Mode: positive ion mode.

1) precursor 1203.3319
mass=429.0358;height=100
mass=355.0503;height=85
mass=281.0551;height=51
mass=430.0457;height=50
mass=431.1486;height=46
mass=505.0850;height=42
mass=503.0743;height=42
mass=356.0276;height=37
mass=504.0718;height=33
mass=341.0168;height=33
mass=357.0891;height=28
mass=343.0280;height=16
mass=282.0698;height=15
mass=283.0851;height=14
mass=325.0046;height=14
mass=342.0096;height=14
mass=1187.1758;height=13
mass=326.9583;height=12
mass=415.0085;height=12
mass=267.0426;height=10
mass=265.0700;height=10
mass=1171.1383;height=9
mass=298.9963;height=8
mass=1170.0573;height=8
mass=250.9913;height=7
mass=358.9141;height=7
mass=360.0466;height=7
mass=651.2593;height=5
Likely siloxane background ion. A better scan would help confirm this. Estimated probability 0.93. It comes off at 25.8 min.

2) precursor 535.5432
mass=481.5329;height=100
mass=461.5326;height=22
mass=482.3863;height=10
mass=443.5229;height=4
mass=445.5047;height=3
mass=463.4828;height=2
Likely inorganic or metal-containing ion. A better scan would help confirm this. Estimated probability 0.78. It comes off at 25.8 min.

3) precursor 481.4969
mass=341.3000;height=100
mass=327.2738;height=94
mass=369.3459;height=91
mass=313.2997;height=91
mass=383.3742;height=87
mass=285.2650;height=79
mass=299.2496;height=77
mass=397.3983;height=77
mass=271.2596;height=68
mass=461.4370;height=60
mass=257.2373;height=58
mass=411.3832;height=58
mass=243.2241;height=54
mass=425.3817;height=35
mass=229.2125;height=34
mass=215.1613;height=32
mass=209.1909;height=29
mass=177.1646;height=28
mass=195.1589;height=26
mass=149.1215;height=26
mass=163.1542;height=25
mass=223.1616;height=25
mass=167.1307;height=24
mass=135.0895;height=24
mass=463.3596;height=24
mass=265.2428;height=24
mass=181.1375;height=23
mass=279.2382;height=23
Ion formula probably C32H65O2+. A better scan would help confirm this. Some main peaks are unassigned, so the spectrum may be mixed. It comes off at 25.9 min.

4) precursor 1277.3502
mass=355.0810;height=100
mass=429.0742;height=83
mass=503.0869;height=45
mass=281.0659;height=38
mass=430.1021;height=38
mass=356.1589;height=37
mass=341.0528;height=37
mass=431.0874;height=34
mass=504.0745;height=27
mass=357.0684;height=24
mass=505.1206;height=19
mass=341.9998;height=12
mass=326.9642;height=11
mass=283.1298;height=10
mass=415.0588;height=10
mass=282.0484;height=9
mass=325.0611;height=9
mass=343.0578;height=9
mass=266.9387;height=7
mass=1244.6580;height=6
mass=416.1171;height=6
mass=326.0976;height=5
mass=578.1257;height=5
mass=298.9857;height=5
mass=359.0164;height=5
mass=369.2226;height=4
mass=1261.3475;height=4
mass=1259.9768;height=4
Likely siloxane background ion. A better scan would help confirm this. Estimated probability 0.93. It comes off at 26.0 min.

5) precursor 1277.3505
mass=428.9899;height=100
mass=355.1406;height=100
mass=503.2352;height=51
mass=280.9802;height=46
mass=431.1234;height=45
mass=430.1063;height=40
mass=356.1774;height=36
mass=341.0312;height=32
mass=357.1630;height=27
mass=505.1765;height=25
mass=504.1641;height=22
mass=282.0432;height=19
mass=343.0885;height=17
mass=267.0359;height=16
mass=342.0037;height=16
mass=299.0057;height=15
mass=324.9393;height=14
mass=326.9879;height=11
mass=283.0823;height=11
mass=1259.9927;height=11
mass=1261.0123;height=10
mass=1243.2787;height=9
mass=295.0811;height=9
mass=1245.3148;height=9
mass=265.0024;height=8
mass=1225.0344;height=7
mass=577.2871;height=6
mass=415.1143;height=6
Likely siloxane background ion. A better scan would help confirm this. Estimated probability 0.93. It comes off at 26.2 min.

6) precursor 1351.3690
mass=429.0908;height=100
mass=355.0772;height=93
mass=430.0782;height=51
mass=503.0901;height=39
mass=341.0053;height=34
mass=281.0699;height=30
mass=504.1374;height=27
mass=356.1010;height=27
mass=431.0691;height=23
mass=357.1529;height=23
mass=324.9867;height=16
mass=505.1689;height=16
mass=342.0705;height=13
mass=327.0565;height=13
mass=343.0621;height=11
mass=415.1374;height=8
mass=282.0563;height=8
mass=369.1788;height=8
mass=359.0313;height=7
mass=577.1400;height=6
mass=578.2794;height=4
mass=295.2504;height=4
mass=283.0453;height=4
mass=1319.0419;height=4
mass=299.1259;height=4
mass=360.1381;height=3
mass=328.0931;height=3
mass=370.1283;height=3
Likely siloxane background ion. A better scan would help confirm this. Estimated probability 0.93. It comes off at 26.3 min.

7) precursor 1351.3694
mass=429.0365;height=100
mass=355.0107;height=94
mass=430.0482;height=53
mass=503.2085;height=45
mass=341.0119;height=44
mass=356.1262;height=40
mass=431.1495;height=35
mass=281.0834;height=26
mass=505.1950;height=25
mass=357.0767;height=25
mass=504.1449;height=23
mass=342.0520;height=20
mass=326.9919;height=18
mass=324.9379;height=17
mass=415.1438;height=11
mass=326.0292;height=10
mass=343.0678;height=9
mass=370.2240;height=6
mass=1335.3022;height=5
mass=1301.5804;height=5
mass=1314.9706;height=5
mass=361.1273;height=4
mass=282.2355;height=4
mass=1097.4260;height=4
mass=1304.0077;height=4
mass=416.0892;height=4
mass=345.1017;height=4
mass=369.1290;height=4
Likely siloxane background ion. A better scan would help confirm this. Estimated probability 0.93. It comes off at 26.4 min.

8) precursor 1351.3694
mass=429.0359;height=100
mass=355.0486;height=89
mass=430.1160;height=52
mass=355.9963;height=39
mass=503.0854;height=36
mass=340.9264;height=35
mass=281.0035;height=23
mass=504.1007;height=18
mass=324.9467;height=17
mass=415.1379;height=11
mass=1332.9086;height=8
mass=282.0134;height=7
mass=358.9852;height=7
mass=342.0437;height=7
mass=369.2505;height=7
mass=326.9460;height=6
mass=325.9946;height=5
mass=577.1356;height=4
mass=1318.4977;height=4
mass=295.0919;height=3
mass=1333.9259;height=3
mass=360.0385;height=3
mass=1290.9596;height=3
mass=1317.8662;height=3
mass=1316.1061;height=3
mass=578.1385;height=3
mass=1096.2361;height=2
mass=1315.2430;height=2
Likely siloxane background ion. A better scan would help confirm this. Estimated probability 0.93. It comes off at 26.5 min.

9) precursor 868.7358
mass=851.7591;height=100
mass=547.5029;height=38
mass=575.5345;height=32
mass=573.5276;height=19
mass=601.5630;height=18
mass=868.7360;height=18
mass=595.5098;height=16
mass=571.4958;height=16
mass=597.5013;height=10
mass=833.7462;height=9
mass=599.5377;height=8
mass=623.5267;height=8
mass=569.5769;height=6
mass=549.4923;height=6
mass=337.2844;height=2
Ion formula probably C55H98NO6+. Some main peaks are unassigned, so the spectrum may be mixed. It comes off at 26.5 min.

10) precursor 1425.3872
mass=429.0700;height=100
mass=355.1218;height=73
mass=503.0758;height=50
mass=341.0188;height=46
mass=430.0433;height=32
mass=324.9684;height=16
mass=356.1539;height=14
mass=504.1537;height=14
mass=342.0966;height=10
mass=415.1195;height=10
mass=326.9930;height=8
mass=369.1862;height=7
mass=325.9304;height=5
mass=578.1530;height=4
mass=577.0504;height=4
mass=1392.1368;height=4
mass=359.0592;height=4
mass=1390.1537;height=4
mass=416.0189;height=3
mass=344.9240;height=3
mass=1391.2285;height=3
Likely siloxane background ion. A better scan would help confirm this. Estimated probability 0.93. It comes off at 26.6 min.

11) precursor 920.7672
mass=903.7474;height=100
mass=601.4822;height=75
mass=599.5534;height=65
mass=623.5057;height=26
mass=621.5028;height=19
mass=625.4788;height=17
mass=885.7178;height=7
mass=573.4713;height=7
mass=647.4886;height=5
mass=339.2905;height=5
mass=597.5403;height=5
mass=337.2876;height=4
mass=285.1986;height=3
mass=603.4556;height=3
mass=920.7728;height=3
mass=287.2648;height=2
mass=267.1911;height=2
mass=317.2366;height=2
Likely formula C59H98O6 ([M+NH4]+, ion C59H102NO6+). Likely class: Glycerolipids. Estimated probability 0.91. It comes off at 26.6 min.
Annotated peaks: 337.2876 C25H37+ | 339.2905 C21H39O3+ | 597.5403 C44H69+ | 599.5534 C44H71+ | 601.4822 C38H65O5+ | 623.5057 C41H67O4+ | 903.7474 C59H99O6+ (loss of NH3) | 920.7728 C59H102NO6+ precursor

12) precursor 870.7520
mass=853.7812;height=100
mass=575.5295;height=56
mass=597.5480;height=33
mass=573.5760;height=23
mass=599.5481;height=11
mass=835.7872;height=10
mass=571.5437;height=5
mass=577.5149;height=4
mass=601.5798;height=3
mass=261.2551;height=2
The ion is C55H100NO6+. A better scan would help confirm this. It comes off at 26.8 min.

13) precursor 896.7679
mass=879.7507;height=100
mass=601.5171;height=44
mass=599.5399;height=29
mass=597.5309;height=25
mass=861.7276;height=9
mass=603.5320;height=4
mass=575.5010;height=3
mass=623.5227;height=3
The ion is C57H102NO6+. It comes off at 26.8 min.

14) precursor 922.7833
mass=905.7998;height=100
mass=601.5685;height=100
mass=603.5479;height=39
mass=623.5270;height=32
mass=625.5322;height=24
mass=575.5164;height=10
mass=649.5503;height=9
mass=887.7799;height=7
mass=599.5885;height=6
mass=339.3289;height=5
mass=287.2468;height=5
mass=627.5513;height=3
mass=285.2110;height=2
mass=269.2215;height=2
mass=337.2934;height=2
Ion formula probably C59H104NO6+. Likely class: Glycerolipids. Estimated probability 0.85. It comes off at 27.1 min.
Annotated peaks: 575.5164 C41H67O+ | 601.5685 C44H73+ | 603.5479 C43H71O+

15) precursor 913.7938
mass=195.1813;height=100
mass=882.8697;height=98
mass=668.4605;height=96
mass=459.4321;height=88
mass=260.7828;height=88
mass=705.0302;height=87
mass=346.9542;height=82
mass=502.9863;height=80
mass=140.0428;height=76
Ion formula probably C57H105N2O6+. This ion alone may not settle the call. It comes off at 27.1 min.

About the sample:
Species: Homo sapiens
Sample: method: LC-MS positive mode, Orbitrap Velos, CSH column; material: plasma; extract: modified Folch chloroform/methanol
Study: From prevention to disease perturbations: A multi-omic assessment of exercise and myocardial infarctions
